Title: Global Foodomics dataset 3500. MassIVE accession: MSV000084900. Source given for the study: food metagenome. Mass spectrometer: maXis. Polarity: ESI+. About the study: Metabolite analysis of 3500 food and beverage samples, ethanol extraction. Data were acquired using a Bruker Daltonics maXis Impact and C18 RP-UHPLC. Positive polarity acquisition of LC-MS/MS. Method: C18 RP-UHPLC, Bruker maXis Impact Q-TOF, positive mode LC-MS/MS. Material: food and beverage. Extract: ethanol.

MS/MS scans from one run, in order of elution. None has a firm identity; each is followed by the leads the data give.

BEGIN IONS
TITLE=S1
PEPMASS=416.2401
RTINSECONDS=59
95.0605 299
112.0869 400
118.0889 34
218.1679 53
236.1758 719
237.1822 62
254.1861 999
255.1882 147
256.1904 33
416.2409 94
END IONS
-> C19H34N3O7+; most likely C19H33N3O7 as [M+H]+. No structure assigned. Estimated probability 0.81.
Assigned peaks: 95.0605 = C5H7N2+; 112.0869 = C5H10N3+; 236.1758 = C13H22N3O+; 254.1861 = C13H24N3O2+; 416.2409 = C19H34N3O7+ precursor

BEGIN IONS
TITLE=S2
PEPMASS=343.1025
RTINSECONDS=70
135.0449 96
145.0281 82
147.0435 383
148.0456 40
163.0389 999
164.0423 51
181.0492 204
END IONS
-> Tentatively Caffeic acid hexoside, O=C(C=Cc1ccc(O)c(O)c1)OC1OC(CO)C(O)C(O)C1O or a related isomer (C15H18O9, [M+H]+). Class: Cinnamic acids and derivatives. Estimated probability 0.58.
Structure candidates for C15H18O9 [M+H]+, most likely first: Caffeic acid hexoside, O=C(C=Cc1ccc(O)c(O)c1)OC1OC(CO)C(O)C(O)C1O: 58%; Caffeic acid 3-glucoside, O=C(O)C=Cc1ccc(O)c(OC2OC(CO)C(O)C(O)C2O)c1: 4%; none of these: 38%
Assigned peaks: 135.0449 = C8H7O2+; 145.0281 = C9H5O2+; 147.0435 = C9H7O2+; 163.0389 = C9H7O3+; 181.0492 = C9H9O4+

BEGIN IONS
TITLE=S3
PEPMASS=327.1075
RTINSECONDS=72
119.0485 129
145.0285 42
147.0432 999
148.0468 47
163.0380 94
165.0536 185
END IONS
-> Likely Coumaroyl Hexoside, O=C(C=Cc1ccc(O)cc1)OC1OC(CO)C(O)C(O)C1O or a close isomer (C15H18O8, [M+H]+). Estimated probability 0.80.
Structure candidates for C15H18O8 [M+H]+, most likely first: Coumaroyl Hexoside, O=C(C=Cc1ccc(O)cc1)OC1OC(CO)C(O)C(O)C1O: 17%; O=C(O)C=Cc1ccc(OC2OC(CO)C(O)C(O)C2O)cc1: 7%; O=C(C=Cc1ccccc1O)OC1OC(CO)C(O)C(O)C1O: 4%; O=C(C=Cc1ccc(O)cc1)OCC1OC(O)C(O)C(O)C1O: 3%; O=c1ccc2c(o1)CC(OC1OC(CO)C(O)C(O)C1O)C=C2: 3%; none of these: 66%
Assigned peaks: 119.0485 = C8H7O+; 145.0285 = C9H5O2+; 147.0432 = C9H7O2+; 163.0380 = C9H7O3+; 165.0536 = C9H9O3+

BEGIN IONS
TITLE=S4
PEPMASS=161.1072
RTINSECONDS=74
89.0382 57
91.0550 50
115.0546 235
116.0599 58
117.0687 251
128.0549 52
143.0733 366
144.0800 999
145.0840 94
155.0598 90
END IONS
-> [M+H]+ of C10H12N2, probably Tryptamine, NCCc1c[nH]c2ccccc12. Estimated probability 0.83.
Structure candidates for C10H12N2 [M+H]+, most likely first: Tryptamine, NCCc1c[nH]c2ccccc12: 83%; none of these: 17%
Assigned peaks: 89.0382 = C7H5+ (loss of C3H8N2); 91.0550 = C7H7+ (loss of C3H6N2); 115.0546 = C9H7+ (loss of CH6N2); 143.0733 = C10H9N+•; 144.0800 = C10H10N+ (loss of NH3)

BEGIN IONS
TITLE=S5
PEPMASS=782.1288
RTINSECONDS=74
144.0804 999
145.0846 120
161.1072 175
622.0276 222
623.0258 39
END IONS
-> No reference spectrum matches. No confident formula. By mass alone: 161.1072 C10H13N2+, 144.0804 C10H10N+.

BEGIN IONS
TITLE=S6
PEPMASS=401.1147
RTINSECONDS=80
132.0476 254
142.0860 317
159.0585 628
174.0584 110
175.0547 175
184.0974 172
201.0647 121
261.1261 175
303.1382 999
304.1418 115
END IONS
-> Tentatively S-acetylphosphopantotheine, CC(=O)SCCNC(=O)CCNC(=O)C(O)C(C)(C)COP(=O)(O)O (C13H25N2O8PS, [M+H]+). Estimated probability 0.69.
Structure candidates for C13H25N2O8PS [M+H]+, most likely first: S-acetylphosphopantotheine, CC(=O)SCCNC(=O)CCNC(=O)C(O)C(C)(C)COP(=O)(O)O: 69%; none of these: 31%
Assigned peaks: 132.0476 = C5H10NOS+; 142.0860 = C7H12NO2+; 159.0585 = C6H11N2OS+; 174.0584 = C7H12NO2S+; 184.0974 = C9H14NO3+; 201.0647 = C11H9N2O2+; 303.1382 = C13H23N2O4S+ (loss of H3PO4)

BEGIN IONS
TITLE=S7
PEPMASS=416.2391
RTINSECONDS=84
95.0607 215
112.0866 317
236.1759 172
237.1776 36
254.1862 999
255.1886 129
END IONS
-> C19H34N3O7+; most likely C19H33N3O7 as [M+H]+. No structure assigned. Estimated probability 0.81.
Assigned peaks: 95.0607 = C5H7N2+; 112.0866 = C5H10N3+; 236.1759 = C13H22N3O+; 254.1862 = C13H24N3O2+

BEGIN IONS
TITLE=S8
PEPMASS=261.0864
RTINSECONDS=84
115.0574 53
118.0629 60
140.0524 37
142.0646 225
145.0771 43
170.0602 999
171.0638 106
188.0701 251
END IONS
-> Tentatively O=C(O)C1Cc2c([nH]c3ccccc23)C(C(=O)O)N1 (C13H12N2O4, [M+H]+). Estimated probability 0.59.
Structure candidates for C13H12N2O4 [M+H]+, most likely first: O=C(O)C1Cc2c([nH]c3ccccc23)C(C(=O)O)N1: 59%; none of these: 41%
Assigned peaks: 142.0646 = C10H8N+; 170.0602 = C11H8NO+ (loss of C2H5NO3); 188.0701 = C11H10NO2+ (loss of C2H3NO2)

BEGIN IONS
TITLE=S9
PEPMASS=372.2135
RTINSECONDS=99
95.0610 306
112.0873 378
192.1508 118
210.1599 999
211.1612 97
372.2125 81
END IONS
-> C17H30N3O6+; most likely C17H29N3O6 as [M+H]+. No structure assigned. Estimated probability 0.80.
Structure candidates for C17H29N3O6 [M+H]+, most likely first: CCCCCC(=O)NCCc1cncn1C1OC(CO)C(O)C(O)C1O (in silico): 13%; none of these: 87%
Assigned peaks: 95.0610 = C5H7N2+; 112.0873 = C5H10N3+; 192.1508 = C13H20O+•; 210.1599 = C11H20N3O+; 372.2125 = C17H30N3O6+ precursor

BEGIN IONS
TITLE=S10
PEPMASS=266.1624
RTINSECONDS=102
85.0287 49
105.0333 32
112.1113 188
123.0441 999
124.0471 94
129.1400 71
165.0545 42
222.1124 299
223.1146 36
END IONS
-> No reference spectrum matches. No confident formula. By mass alone: 112.1113 C7H14N+.

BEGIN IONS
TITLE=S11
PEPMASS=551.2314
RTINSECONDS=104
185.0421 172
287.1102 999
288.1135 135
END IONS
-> Tentative composition C22H40NaO14+. Estimated probability 0.70.
Assigned peaks: 185.0421 = C6H10NaO5+; 287.1102 = C11H20NaO7+

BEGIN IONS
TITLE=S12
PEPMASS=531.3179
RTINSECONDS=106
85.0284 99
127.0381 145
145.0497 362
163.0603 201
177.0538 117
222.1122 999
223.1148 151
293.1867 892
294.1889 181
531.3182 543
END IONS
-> [M+H]+ of C28H42N4O6, probably Kukoamine A, O=C(CCc1ccc(O)c(O)c1)NCCCNCCCCNCCCNC(=O)CCc1ccc(O)c(O)c1. Estimated probability 0.79.
Structure candidates for C28H42N4O6 [M+H]+, most likely first: Kukoamine A, O=C(CCc1ccc(O)c(O)c1)NCCCNCCCCNCCCNC(=O)CCc1ccc(O)c(O)c1: 79%; Kukoamine B, NCCCN(CCCCNCCCNC(=O)CCc1ccc(O)c(O)c1)C(=O)CCc1ccc(O)c(O)c1: 14%; none of these: 7%
Assigned peaks: 85.0284 = C4H5O2+; 127.0381 = C6H7O3+; 145.0497 = C6H9O4+; 177.0538 = C10H9O3+; 222.1122 = C12H16NO3+ (piece *CCCNC(=O)CCc1ccc(O)c(O)c1); 293.1867 = C16H25N2O3+ (piece *CCCCNCCCNC(=O)CCc1ccc(O)c(O)c1); 531.3182 = C28H43N4O6+ precursor

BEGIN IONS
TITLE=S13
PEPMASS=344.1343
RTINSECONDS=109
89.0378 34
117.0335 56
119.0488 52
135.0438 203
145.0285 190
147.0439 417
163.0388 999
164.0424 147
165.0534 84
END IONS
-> C15H22NO8+; most likely C15H18O8 as [M+NH4]+. No structure assigned. Estimated probability 0.90.
Assigned peaks: 117.0335 = C8H5O+; 119.0488 = C8H7O+; 135.0438 = C8H7O2+; 145.0285 = C9H5O2+; 147.0439 = C9H7O2+; 163.0388 = C9H7O3+

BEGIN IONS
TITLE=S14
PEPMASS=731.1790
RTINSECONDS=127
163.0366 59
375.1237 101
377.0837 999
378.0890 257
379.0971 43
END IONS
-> Tentative composition C32H36NaO18+. Estimated probability 0.83.
Assigned peaks: 163.0366 = C7H8NaO3+; 375.1237 = C23H19O5+; 377.0837 = C16H18NaO9+; 379.0971 = C25H15O4+

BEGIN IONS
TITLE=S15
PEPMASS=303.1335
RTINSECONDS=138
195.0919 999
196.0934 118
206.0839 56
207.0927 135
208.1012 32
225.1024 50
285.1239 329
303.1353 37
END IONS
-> Tentatively Aspergillspin B, OCC(O)C(O)CC(O)c1nccc2c1[nH]c1ccccc12 (C16H18N2O4, [M+H]+). Estimated probability 0.63.
Structure candidates for C16H18N2O4 [M+H]+, most likely first: Aspergillspin B, OCC(O)C(O)CC(O)c1nccc2c1[nH]c1ccccc12: 63%; none of these: 37%
Assigned peaks: 195.0919 = C13H11N2+; 225.1024 = C14H13N2O+ (loss of C2H6O3); 285.1239 = C16H17N2O3+ (loss of H2O); 303.1353 = C16H19N2O4+ precursor

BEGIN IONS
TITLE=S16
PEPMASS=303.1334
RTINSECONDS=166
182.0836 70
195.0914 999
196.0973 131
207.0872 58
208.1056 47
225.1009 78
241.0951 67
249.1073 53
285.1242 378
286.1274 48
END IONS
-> Tentatively Aspergillspin B, OCC(O)C(O)CC(O)c1nccc2c1[nH]c1ccccc12 (C16H18N2O4, [M+H]+). Estimated probability 0.62.
Structure candidates for C16H18N2O4 [M+H]+, most likely first: Aspergillspin B, OCC(O)C(O)CC(O)c1nccc2c1[nH]c1ccccc12: 62%; none of these: 38%
Assigned peaks: 195.0914 = C13H11N2+; 225.1009 = C14H13N2O+ (loss of C2H6O3); 285.1242 = C16H17N2O3+ (loss of H2O)

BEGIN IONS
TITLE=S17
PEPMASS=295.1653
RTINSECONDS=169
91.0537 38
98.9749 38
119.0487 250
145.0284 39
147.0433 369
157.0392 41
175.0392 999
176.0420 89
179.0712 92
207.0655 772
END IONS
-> The ion is C15H23N2O4+. Estimated probability 0.99.
Assigned peaks: 119.0487 = C8H7O+; 147.0433 = C9H7O2+; 157.0392 = C9H5N2O+; 207.0655 = C11H11O4+ (loss of C4H12N2)

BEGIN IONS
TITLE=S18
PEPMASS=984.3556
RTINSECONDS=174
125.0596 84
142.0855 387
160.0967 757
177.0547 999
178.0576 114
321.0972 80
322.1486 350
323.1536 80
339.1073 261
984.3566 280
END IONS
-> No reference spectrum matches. No confident formula. By mass alone: 160.0967 C7H14NO3+, 125.0596 C7H9O2+.

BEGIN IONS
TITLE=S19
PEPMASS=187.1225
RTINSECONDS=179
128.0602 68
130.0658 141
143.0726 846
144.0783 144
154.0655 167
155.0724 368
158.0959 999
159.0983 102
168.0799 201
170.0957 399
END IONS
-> Tentatively Tetrahydroharman, CC1NCCc2c1[nH]c1ccccc21 (C12H14N2, [M+H]+). Estimated probability 0.63.
Structure candidates for C12H14N2 [M+H]+, most likely first: Tetrahydroharman, CC1NCCc2c1[nH]c1ccccc21: 63%; 1-methyl-2,3,4,5-tetrahydro-1H-pyrido[4,3-b]indole, CC1NCCc2[nH]c3ccccc3c21: 6%; none of these: 31%
Assigned peaks: 130.0658 = C9H8N+ (loss of C3H7N); 143.0726 = C10H9N+•; 155.0724 = C11H9N+•; 158.0959 = C11H12N+ (loss of CH3N); 170.0957 = C12H12N+ (loss of NH3)

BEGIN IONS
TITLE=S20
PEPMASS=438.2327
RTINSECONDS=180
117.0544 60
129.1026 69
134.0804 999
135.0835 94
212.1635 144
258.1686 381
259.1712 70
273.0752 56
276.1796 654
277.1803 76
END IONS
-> Tentative composition C19H36NO10+. Class: Fatty Acyls. Estimated probability 0.82.
Assigned peaks: 117.0544 = C5H9O3+; 134.0804 = C5H12NO3+; 212.1635 = C12H22NO2+; 258.1686 = C13H24NO4+; 276.1796 = C13H26NO5+

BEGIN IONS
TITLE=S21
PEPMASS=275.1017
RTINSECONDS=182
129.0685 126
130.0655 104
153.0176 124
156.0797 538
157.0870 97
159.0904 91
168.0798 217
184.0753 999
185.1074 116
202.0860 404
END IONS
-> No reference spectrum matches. No confident formula. By mass alone: 130.0655 C9H8N+.

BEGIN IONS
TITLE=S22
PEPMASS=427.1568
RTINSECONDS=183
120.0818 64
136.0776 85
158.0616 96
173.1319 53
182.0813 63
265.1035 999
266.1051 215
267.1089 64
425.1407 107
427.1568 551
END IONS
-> Tentative composition C18H28NaO10+. A better scan would help confirm this. Estimated probability 0.69.
Assigned peaks: 173.1319 = C13H17+; 265.1035 = C12H18NaO5+; 427.1568 = C18H28NaO10+ precursor

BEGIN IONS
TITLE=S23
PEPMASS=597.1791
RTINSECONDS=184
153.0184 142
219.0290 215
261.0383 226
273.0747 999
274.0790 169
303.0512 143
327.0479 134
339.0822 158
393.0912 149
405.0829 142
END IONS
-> C27H33O15+; most likely C27H32O15 as [M+H]+. No structure assigned. Estimated probability 0.79.
Assigned peaks: 153.0184 = C7H5O4+; 219.0290 = C11H7O5+; 261.0383 = C13H9O6+; 273.0747 = C15H13O5+; 303.0512 = C15H11O7+; 327.0479 = C17H11O7+; 405.0829 = C19H17O10+

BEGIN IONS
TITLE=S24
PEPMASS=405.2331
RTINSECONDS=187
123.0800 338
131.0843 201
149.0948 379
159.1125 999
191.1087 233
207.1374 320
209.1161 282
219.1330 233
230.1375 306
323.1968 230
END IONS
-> C17H33N4O7+; most likely C17H32N4O7 as [M+H]+. No structure assigned. A better scan would help confirm this. Estimated probability 0.82.
Assigned peaks: 123.0800 = C8H11O+; 149.0948 = C8H11N3+•; 159.1125 = C7H15N2O2+; 207.1374 = C13H19O2+; 209.1161 = C12H17O3+; 219.1330 = C9H19N2O4+

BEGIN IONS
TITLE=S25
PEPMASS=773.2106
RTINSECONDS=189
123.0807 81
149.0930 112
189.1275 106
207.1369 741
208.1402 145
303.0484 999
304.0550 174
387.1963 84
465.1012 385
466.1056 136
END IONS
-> Tentatively quercetin-3-O-glc-1-3-rham-1-6-glucoside, CC1OC(OCC2OC(Oc3c(-c4ccc(O)c(O)c4)oc4cc(O)cc(O)c4c3=O)C(O)C(O)C2O)C(O)C(OC2OC(CO)C(O)C(O)C2O)C1O or a related isomer (C33H40O21, [M+H]+). A better scan would help confirm this. Estimated probability 0.63.
Assigned peaks: 123.0807 = C8H11O+; 189.1275 = C13H17O+; 207.1369 = C13H19O2+; 303.0484 = C15H11O7+; 387.1963 = C26H27O3+; 465.1012 = C21H21O12+

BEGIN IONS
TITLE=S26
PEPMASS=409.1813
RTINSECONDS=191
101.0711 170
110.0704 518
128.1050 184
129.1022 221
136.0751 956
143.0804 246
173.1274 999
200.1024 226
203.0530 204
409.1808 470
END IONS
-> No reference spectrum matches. No confident formula. By mass alone: 129.1022 C6H13N2O+, 110.0704 C5H8N3+, 101.0711 C4H9N2O+. Possible markers: 110.0704 (histidine immonium).

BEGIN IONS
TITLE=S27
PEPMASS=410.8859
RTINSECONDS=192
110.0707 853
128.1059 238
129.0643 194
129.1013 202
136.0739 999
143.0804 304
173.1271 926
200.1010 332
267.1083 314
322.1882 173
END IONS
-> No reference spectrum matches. No confident formula. By mass alone: 110.0707 C5H8N3+. Possible markers: 110.0707 (histidine immonium).

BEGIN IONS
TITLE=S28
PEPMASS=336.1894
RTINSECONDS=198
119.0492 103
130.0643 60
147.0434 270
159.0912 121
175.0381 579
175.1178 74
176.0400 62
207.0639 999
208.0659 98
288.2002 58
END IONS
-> C17H26N3O4+; most likely C17H25N3O4 as [M+H]+. No structure assigned. Class: Cinnamic acids and derivatives. Estimated probability 0.86.
Structure candidates for C17H25N3O4 [M+H]+, most likely first: COc1cc(C=CC(=O)N2CCN(CCN)CC2)cc(OC)c1O: 15%; COc1cc(C=CC(=O)NCCCCN=C(C)N)cc(OC)c1O (in silico): 5%; none of these: 80%
Assigned peaks: 119.0492 = C8H7O+; 130.0643 = C9H8N+; 147.0434 = C9H7O2+; 159.0912 = C10H11N2+; 175.0381 = C10H7O3+

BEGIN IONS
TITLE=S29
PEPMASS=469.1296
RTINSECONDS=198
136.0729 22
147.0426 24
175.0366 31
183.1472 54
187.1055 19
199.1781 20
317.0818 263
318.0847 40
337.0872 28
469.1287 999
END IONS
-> The ion is C19H26NaO12+. A better scan would help confirm this.

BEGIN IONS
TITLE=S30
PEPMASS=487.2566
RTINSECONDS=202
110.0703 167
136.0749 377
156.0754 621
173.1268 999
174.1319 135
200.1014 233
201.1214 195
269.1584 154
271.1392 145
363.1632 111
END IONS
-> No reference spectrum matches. No confident formula.

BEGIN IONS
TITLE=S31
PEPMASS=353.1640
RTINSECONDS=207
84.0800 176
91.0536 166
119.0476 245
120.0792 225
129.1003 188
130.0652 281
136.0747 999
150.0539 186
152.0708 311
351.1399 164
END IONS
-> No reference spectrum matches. No confident formula. By mass alone: 152.0708 C8H10NO2+, 130.0652 C9H8N+, 91.0536 C7H7+, 84.0800 C5H10N+. Possible markers: 130.0652 (indole methylene), 91.0536 (benzyl or tropylium), 84.0800 (lysine or pipecolate immonium).

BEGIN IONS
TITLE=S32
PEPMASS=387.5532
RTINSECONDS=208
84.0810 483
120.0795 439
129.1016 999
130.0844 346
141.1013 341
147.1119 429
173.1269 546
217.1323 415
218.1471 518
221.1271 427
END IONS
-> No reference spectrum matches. No confident formula. By mass alone: 147.1119 C6H15N2O2+, 84.0810 C5H10N+. Possible markers: 84.0810 (lysine or pipecolate immonium).

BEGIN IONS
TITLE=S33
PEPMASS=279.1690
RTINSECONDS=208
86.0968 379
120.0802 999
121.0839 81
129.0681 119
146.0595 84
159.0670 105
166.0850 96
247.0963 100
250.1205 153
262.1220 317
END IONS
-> Tentatively H-Leu-Phe-OH, CC(C)CC(N)C(=O)NC(Cc1ccccc1)C(=O)O or a related isomer (C15H22N2O3, [M+H]+). Estimated probability 0.59.
Assigned peaks: 86.0968 = C5H12N+; 120.0802 = C8H10N+; 146.0595 = C9H8NO+; 159.0670 = C10H9NO+•

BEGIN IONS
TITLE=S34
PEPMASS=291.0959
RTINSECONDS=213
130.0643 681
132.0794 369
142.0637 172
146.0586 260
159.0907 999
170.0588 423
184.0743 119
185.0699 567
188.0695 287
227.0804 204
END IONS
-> Tentatively Malonyltryptophan, O=C(O)CC(=O)NC(Cc1c[nH]c2ccccc12)C(=O)O or a related isomer (C14H14N2O5, [M+H]+). A better scan would help confirm this. Estimated probability 0.63.
Structure candidates for C14H14N2O5 [M+H]+, most likely first: Malonyltryptophan, O=C(O)CC(=O)NC(Cc1c[nH]c2ccccc12)C(=O)O: 46%; none of these: 54%
Assigned peaks: 130.0643 = C9H8N+; 159.0907 = C10H11N2+; 185.0699 = C11H9N2O+; 188.0695 = C11H10NO2+; 227.0804 = C13H11N2O2+ (loss of CH2O2 + H2O)
